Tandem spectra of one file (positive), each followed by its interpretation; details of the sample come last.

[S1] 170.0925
110.072 -- 100 C5H8N3+ (C2H4O2 lost) / 128.071 -- 65 C6H10NO2+ (CH2N2 lost) / 110.061 -- 40 C6H8NO+ (CH4N2O lost) / 111.045 -- 35 C6H7O2+ (CH5N3 lost) / 124.007 -- 31 / 83.050 -- 28 C5H7O+ (C2H5N3O lost) / 152.107 -- 27 / 152.071 -- 27 / 82.066 -- 24 C5H8N+ (C2H4N2O2 lost) / 170.094 -- 20 C7H12N3O2+ precursor.
Interpretation: Ion C7H12N3O2+, likely [M+H]+ of C7H11N3O2; structure open. RT 36 s.

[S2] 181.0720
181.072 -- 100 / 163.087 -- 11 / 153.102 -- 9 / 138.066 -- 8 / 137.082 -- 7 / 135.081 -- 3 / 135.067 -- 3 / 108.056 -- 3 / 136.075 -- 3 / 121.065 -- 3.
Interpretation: Ion C7H9N4O2+, likely [M+H]+ of C7H8N4O2; structure open. RT 127 s.

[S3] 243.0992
98.985 -- 100 H4O4P+ / 143.010 -- 59 C2H8O5P+ / 169.105 -- 35 / 243.099 -- 33 C8H20O6P+ precursor / 101.097 -- 31 C6H13O+ / 83.086 -- 30 C6H11+ / 125.000 -- 26 C2H6O4P+ / 211.116 -- 19 / 115.058 -- 13 / 199.073 -- 12 C6H16O5P+ (C2H4O lost).
Interpretation: [M+H]+ of C8H19O6P; best candidate, uncertain: 2-butoxyethyl 2-hydroxyethyl hydrogen phosphate, CCCCOCCOP(=O)(O)OCCO. Class: Organic phosphoric acids and derivatives. RT 173 s.
Possible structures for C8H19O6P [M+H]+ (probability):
- 2-butoxyethyl 2-hydroxyethyl hydrogen phosphate, CCCCOCCOP(=O)(O)OCCO: 59%
- other: 41%

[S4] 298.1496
117.055 -- 100 C5H9O3+ / 103.076 -- 18 C5H11O2+ / 103.039 -- 16 C4H7O3+ / 223.118 -- 8 C9H19O6+ (C2H5NO2 lost) / 161.081 -- 5 C7H13O4+ / 235.117 -- 4 / 281.124 -- 3 / 87.045 -- 2 / 280.118 -- 2.
Interpretation: [M+NH4]+ of C11H20O8; best candidate, uncertain: COC(=O)COCCOCCOCCOCC(=O)O. RT 208 s.
Possible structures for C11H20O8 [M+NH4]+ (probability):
- COC(=O)COCCOCCOCCOCC(=O)O: 57%
- other: 43%

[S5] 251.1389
251.140 -- 100 C13H19N2O3+ precursor / 120.081 -- 50 C8H10N+ / 105.070 -- 25 C8H9+ / 234.113 -- 20 C13H16NO3+ (NH3 lost) / 122.097 -- 13 C8H12N+ / 219.113 -- 13 C12H15N2O2+ (CH4O lost) / 233.130 -- 9 / 206.118 -- 7 C12H16NO2+ (CH3NO lost) / 177.104 -- 6 / 191.120 -- 5.
Interpretation: Ion formula probably C13H19N2O3+. The call may need more than this one scan. RT 210 s.

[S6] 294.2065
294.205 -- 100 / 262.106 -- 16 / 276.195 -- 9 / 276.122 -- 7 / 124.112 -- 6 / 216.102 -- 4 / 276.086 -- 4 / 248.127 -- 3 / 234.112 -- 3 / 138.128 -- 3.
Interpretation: Small ions: 138.128 C9H16N+, 124.112 C8H14N+. No confident formula. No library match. RT 214 s.

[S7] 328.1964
117.055 -- 100 C5H9O3+ / 89.060 -- 26 C4H9O2+ / 133.086 -- 14 C6H13O3+ / 311.172 -- 11 C13H27O8+ (NH3 lost) / 161.081 -- 7 C7H13O4+ / 311.114 -- 5 / 293.102 -- 4 / 177.112 -- 4 C8H17O4+ / 265.107 -- 4 / 310.128 -- 4.
Interpretation: Tentatively COC(=O)COCCOCCOCCOCCOCCO or a related isomer (C13H26O8, [M+NH4]+). RT 217 s.
Possible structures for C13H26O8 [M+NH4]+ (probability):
- COC(=O)COCCOCCOCCOCCOCCO: 24%
- other: 76%

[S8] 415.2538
89.060 -- 100 C4H9O2+ (*CCOCCO) / 133.086 -- 61 C6H13O3+ (*CCOCCOCCO) / 177.112 -- 11 C8H17O4+ (*CCOCCOCCOCCO) / 87.045 -- 7 C4H7O2+ / 380.143 -- 5 / 362.130 -- 3 / 398.153 -- 3 / 334.134 -- 2.
Interpretation: Likely Nonaethylene glycol, OCCOCCOCCOCCOCCOCCOCCOCCOCCO (C18H38O10, [M+H]+). RT 222 s.
Possible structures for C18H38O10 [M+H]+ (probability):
- Nonaethylene glycol, OCCOCCOCCOCCOCCOCCOCCOCCOCCO: 90%
- other: 10%

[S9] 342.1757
117.055 -- 100 C5H9O3+ / 324.872 -- 63 / 197.968 -- 42 / 103.039 -- 26 C4H7O3+ / 103.076 -- 7 C5H11O2+ / 161.081 -- 5 C7H13O4+ / 307.118 -- 5 / 87.045 -- 4 / 325.129 -- 3 / 91.055 -- 3.
Interpretation: Ion C13H28NO9+, likely [M+NH4]+ of C13H24O9; structure open. This scan alone may not settle the call. RT 233 s.
Possible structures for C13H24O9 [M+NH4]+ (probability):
- COC(=O)COCCOCCOCCOCCOCC(=O)O: 19%
- other: 81%

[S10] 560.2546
125.060 -- 100 C7H9O2+ / 203.091 -- 23 C9H15O5+ / 97.029 -- 13 C5H5O2+ / 309.118 -- 10 C12H21O9+ / 111.044 -- 9 C6H7O2+ / 143.071 -- 7 C7H11O3+ / 183.065 -- 7 C9H11O4+ / 197.081 -- 6 C10H13O4+ / 83.050 -- 6 C5H7O+ / 141.055 -- 5 C7H9O3+.
Interpretation: Ion formula probably C22H42NO15+. RT 248 s.
Possible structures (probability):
- CCC1C(O)C(OCC2C(O)OC(CO)C(O)C2COC2OC(C)C(O)C(O)C2O)OC(C(=O)O)C1O as [M+NH4]+: 29%
- CCCOC1OC(COC2OC(CO)C(O)C(O)C2O)C(C)C(OC2OC(C=O)C(O)C(O)C2O)C1O as [M+NH4]+: 10%
- COC1OC(CO)C(O)C(OC2OC(CO)C(O)C(O)C2CC(C)=O)C1OC1OC(C)C(O)C(O)C1O as [M+NH4]+: 5%
- NCCCOC1OC(CO)C(OC2OC(CO)C(OC3CC(CO)C(O)C(O)C3O)C(O)C2O)C(O)C1O as [M+H]+: 4%
- other: 52%

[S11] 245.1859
146.118 -- 100 C7H16NO2+ (C5H9NO lost) / 86.097 -- 46 C5H12N+ / 245.188 -- 10 C12H25N2O3+ precursor / 121.065 -- 8 C8H9O+ / 149.060 -- 7 / 230.043 -- 7 / 195.066 -- 6 / 167.070 -- 6 / 185.165 -- 5 C10H21N2O+ (C2H4O2 lost) / 228.102 -- 4.
Interpretation: Ion C12H25N2O3+, likely [M+H]+ of C12H24N2O3; structure open. This scan alone may not settle the call. RT 257 s.

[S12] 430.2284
117.055 -- 100 C5H9O3+ (*CCOCC(=O)OC) / 103.039 -- 46 C4H7O3+ / 161.081 -- 11 C7H13O4+ (*CCOCCOCC(=O)OC) / 87.045 -- 9 C4H7O2+ / 103.076 -- 8 C5H11O2+ / 147.065 -- 5 C6H11O4+ / 395.132 -- 5 / 89.060 -- 4 C4H9O2+ / 133.086 -- 3 / 430.228 -- 3 C17H36NO11+ precursor.
Interpretation: Likely COC(=O)COCCOCCOCCOCCOCCOCCOCC(=O)O (C17H32O11, [M+NH4]+). Class: Carboxylic acids and derivatives. RT 268 s.
Possible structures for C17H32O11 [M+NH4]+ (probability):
- COC(=O)COCCOCCOCCOCCOCCOCCOCC(=O)O: 73%
- other: 27%

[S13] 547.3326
89.060 -- 100 C4H9O2+ (*CCOCCO) / 133.086 -- 60 C6H13O3+ (*CCOCCOCCO) / 87.045 -- 12 C4H7O2+ / 177.112 -- 9 C8H17O4+ (*CCOCCOCCOCCO) / 144.081 -- 9 / 95.050 -- 4 / 131.070 -- 4 / 105.070 -- 3 / 119.086 -- 3 / 83.050 -- 3.
Interpretation: Likely dodecaethylene glycol, OCCOCCOCCOCCOCCOCCOCCOCCOCCOCCOCCOCCO (C24H50O13, [M+H]+). Class: Organooxygen compounds. RT 268 s.
Possible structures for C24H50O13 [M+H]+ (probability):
- dodecaethylene glycol, OCCOCCOCCOCCOCCOCCOCCOCCOCCOCCOCCOCCO: 80%
- other: 20%

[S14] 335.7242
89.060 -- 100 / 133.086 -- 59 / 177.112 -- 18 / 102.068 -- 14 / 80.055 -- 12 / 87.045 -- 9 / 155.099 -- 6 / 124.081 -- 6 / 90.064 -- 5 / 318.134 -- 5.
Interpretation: Small ions: 133.086 C6H13O3+, 89.060 C4H9O2+, 87.045 C4H7O2+. No confident formula. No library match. RT 285 s.

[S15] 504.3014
117.055 -- 100 C5H9O3+ / 89.060 -- 88 C4H9O2+ / 133.086 -- 60 C6H13O3+ / 87.045 -- 46 C4H7O2+ / 177.113 -- 15 C8H17O4+ / 423.176 -- 14 / 437.152 -- 13 / 451.161 -- 13 / 469.176 -- 12 / 391.144 -- 12.
Interpretation: Tentatively COC(=O)COCCOCCOCCOCCOCCOCCOCCOCCOCCO or a related isomer (C21H42O12, [M+NH4]+). Class: Carboxylic acids and derivatives. RT 289 s.
Possible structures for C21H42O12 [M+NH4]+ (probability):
- COC(=O)COCCOCCOCCOCCOCCOCCOCCOCCOCCO: 30%
- other: 70%

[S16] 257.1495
86.097 -- 100 C5H12N+ / 197.129 -- 75 C10H17N2O2+ (C2H4O2 lost) / 146.118 -- 59 C7H16NO2+ / 84.045 -- 58 C4H6NO+ / 179.071 -- 24 C10H11O3+ (C2H10N2O lost) / 151.075 -- 19 C9H11O2+ / 137.060 -- 17 C8H9O2+ / 197.081 -- 14 C10H13O4+ (C2H8N2 lost) / 179.106 -- 13 C11H15O2+ (CH6N2O2 lost) / 123.081 -- 13 C8H11O+.
Interpretation: Ion C12H21N2O4+, likely [M+H]+ of C12H20N2O4; structure open. RT 291 s.

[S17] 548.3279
117.055 -- 100 C5H9O3+ / 89.060 -- 42 C4H9O2+ (*CCOCCO) / 133.086 -- 26 C6H13O3+ (*CCOCCOCCO) / 161.081 -- 10 C7H13O4+ / 177.112 -- 8 C8H17O4+ (*CCOCCOCCOCCO) / 87.045 -- 6 C4H7O2+.
Interpretation: Likely COC(=O)COCCOCCOCCOCCOCCOCCOCCOCCOCCOCCO (C23H46O13, [M+NH4]+). RT 294 s.
Possible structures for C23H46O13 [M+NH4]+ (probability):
- COC(=O)COCCOCCOCCOCCOCCOCCOCCOCCOCCOCCO: 73%
- O=C(O)CCOCCOCCOCCOCCOCCOCCOCCOCCOCCOCCO: 4%
- other: 23%

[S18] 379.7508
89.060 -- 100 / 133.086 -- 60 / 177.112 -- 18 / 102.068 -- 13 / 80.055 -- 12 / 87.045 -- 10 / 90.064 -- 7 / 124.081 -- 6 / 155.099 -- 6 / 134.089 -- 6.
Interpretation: Small ions: 133.086 C6H13O3+, 89.060 C4H9O2+, 87.045 C4H7O2+. No confident formula. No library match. RT 298 s.

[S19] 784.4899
89.060 -- 100 C4H9O2+ (*CCOCCO) / 133.086 -- 58 C6H13O3+ (*CCOCCOCCO) / 87.045 -- 22 C4H7O2+ / 177.112 -- 12 C8H17O4+ (*CCOCCOCCOCCO) / 131.071 -- 5 C6H11O3+ / 117.091 -- 3 / 175.097 -- 3.
Interpretation: Likely HO-PEG17-OH, OCCOCCOCCOCCOCCOCCOCCOCCOCCOCCOCCOCCOCCOCCOCCOCCOCCO (C34H70O18, [M+NH4]+). Class: Organooxygen compounds. RT 305 s.
Possible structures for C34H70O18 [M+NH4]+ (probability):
- HO-PEG17-OH, OCCOCCOCCOCCOCCOCCOCCOCCOCCOCCOCCOCCOCCOCCOCCOCCOCCO: 87%
- other: 13%

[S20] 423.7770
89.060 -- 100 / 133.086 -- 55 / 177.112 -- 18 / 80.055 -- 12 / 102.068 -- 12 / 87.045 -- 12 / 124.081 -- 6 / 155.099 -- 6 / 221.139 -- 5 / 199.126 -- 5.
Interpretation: Small ions: 133.086 C6H13O3+, 89.060 C4H9O2+, 87.045 C4H7O2+. No confident formula. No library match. RT 312 s.

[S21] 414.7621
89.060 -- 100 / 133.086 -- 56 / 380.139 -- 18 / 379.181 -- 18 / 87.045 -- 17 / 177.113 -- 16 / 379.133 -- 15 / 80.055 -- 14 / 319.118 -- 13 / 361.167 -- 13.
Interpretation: Small ions: 133.086 C6H13O3+, 89.060 C4H9O2+, 87.045 C4H7O2+. No confident formula. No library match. RT 314 s.

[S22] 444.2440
117.055 -- 100 C5H9O3+ / 409.147 -- 17 / 391.139 -- 11 / 363.144 -- 10 / 331.118 -- 10 / 377.122 -- 9 / 161.081 -- 9 C7H13O4+ / 349.128 -- 9 / 444.240 -- 8 / 381.155 -- 7.
Interpretation: Tentatively COC(=O)COCCOCCOCCOCCOCCOCCOCC(=O)OC or a related isomer (C18H34O11, [M+NH4]+). RT 317 s.
Possible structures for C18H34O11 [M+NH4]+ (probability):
- COC(=O)COCCOCCOCCOCCOCCOCCOCC(=O)OC: 34%
- O=C(O)CCOCCOCCOCCOCCOCCOCCOCCC(=O)O: 4%
- other: 62%

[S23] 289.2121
170.154 -- 100 C10H20NO+ / 170.060 -- 16 / 202.086 -- 11 / 243.135 -- 6 / 246.149 -- 6 / 229.121 -- 6 / 179.070 -- 5 / 187.111 -- 5 / 271.105 -- 5 / 201.127 -- 5.
Interpretation: Tentatively 2-[2-hydroxyethyl-[2-(octanoylamino)ethyl]amino]acetic acid, CCCCCCCC(=O)NCCN(CCO)CC(=O)O or a related isomer (C14H28N2O4, [M+H]+). RT 318 s.
Possible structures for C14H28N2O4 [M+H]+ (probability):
- 2-[2-hydroxyethyl-[2-(octanoylamino)ethyl]amino]acetic acid, CCCCCCCC(=O)NCCN(CCO)CC(=O)O: 29%
- other: 71%

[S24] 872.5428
89.060 -- 100 C4H9O2+ (*CCOCCO) / 133.086 -- 64 C6H13O3+ (*CCOCCOCCO) / 87.045 -- 19 C4H7O2+ / 177.113 -- 10 C8H17O4+ (*CCOCCOCCOCCO) / 131.071 -- 6 C6H11O3+ / 855.017 -- 3 / 322.854 -- 3 / 335.793 -- 3 / 83.050 -- 3 / 453.461 -- 3.
Interpretation: Likely OCCOCCOCCOCCOCCOCCOCCOCCOCCOCCOCCOCCOCCOCCOCCOCCOCCOCCOCCO (C38H78O20, [M+NH4]+). Class: Organooxygen compounds. RT 321 s.
Possible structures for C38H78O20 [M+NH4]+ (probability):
- OCCOCCOCCOCCOCCOCCOCCOCCOCCOCCOCCOCCOCCOCCOCCOCCOCCOCCOCCO: 73%
- other: 27%

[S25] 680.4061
117.055 -- 100 C5H9O3+ / 89.060 -- 49 C4H9O2+ / 133.086 -- 31 C6H13O3+ / 87.045 -- 11 C4H7O2+ / 161.081 -- 9 C7H13O4+ / 177.113 -- 7 C8H17O4+ / 131.071 -- 3 / 95.050 -- 3 / 221.138 -- 3 / 109.066 -- 3.
Interpretation: [M+NH4]+ of C29H58O16; best candidate, uncertain: COC(=O)COCCOCCOCCOCCOCCOCCOCCOCCOCCOCCOCCOCCOCCO. RT 324 s.
Possible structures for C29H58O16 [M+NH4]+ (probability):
- COC(=O)COCCOCCOCCOCCOCCOCCOCCOCCOCCOCCOCCOCCOCCO: 67%
- O=C(O)CCOCCOCCOCCOCCOCCOCCOCCOCCOCCOCCOCCOCCOCCO: 3%
- other: 30%

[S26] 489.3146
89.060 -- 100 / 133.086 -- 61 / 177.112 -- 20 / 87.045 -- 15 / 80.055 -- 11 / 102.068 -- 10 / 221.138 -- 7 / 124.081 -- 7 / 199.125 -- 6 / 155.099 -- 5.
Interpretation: Small ions: 133.086 C6H13O3+, 89.060 C4H9O2+, 87.045 C4H7O2+. No confident formula. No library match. RT 330 s.

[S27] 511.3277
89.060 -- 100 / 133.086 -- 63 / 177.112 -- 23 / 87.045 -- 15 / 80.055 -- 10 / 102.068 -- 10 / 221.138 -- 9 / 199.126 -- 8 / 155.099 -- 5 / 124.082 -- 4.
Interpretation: Small ions: 133.086 C6H13O3+, 89.060 C4H9O2+, 87.045 C4H7O2+. Ranked ion formulas (unconfirmed): C28H47O8+, score 0.19. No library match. RT 336 s.

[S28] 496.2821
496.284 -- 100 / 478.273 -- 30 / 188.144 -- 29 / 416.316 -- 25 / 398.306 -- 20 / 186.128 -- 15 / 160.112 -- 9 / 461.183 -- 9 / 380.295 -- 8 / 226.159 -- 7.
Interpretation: Precursor loses H2O to 478.273, HPO3 to 416.316, H3PO4 to 398.306. Ranked ion formulas (unconfirmed): C26H43NO6P+, score 0.86. Under C26H43NO6P+: peaks explained: 478.273 C26H41NO5P+, 416.316 C26H42NO3+, 398.306 C26H40NO2+, 226.159 C16H20N+, 188.144 C13H18N+, 186.128 C13H16N+, 160.112 C11H14N+. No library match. RT 339 s.

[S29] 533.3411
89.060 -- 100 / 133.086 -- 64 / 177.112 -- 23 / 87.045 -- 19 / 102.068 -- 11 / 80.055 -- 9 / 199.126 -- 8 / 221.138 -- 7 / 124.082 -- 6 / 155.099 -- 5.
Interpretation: Small ions: 133.086 C6H13O3+, 89.060 C4H9O2+, 87.045 C4H7O2+. No confident formula. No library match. RT 341 s.

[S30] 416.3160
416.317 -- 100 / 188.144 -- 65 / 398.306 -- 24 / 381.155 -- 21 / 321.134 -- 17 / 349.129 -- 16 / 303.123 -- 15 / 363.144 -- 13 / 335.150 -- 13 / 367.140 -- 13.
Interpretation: The ion is C26H42NO3+. RT 354 s.

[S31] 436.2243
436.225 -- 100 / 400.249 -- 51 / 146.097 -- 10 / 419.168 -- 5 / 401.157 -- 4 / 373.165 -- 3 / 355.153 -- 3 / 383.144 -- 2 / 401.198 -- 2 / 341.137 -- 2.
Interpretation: Precursor loses HCl to 400.249. Small ions: 146.097 C10H12N+. No confident formula. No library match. RT 373 s.

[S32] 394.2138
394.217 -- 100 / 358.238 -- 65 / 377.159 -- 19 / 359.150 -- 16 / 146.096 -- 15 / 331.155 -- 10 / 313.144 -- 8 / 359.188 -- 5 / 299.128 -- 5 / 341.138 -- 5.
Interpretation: Precursor loses HCl to 358.238. Small ions: 146.096 C10H12N+. No confident formula. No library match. RT 375 s.

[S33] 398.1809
363.181 -- 100 / 127.076 -- 70 C7H11O2+ / 303.159 -- 68 C18H23O4+ (CH5NO4 lost) / 349.128 -- 67 C18H21O7+ (CH7NO lost) / 331.154 -- 65 / 381.192 -- 65 / 303.123 -- 63 C17H19O5+ (C2H9NO3 lost) / 381.153 -- 59 / 349.166 -- 55 / 285.149 -- 54 C18H21O3+.
Interpretation: The ion is C19H28NO8+. RT 450 s.

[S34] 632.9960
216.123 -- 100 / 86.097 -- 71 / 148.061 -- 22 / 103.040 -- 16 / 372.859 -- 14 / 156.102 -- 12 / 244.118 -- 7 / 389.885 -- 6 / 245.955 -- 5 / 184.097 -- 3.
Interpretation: Small ions: 156.102 C8H14NO2+, 148.061 C5H10NO4+, 103.040 C4H7O3+, 86.097 C5H12N+. No confident formula. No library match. RT 473 s.

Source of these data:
Source given for the study: environmental samples
Mass spectrometer: Q Exactive
Preparation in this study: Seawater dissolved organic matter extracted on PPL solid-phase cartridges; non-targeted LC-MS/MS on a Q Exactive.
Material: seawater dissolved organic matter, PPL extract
Extract: PPL solid-phase extraction
Setting: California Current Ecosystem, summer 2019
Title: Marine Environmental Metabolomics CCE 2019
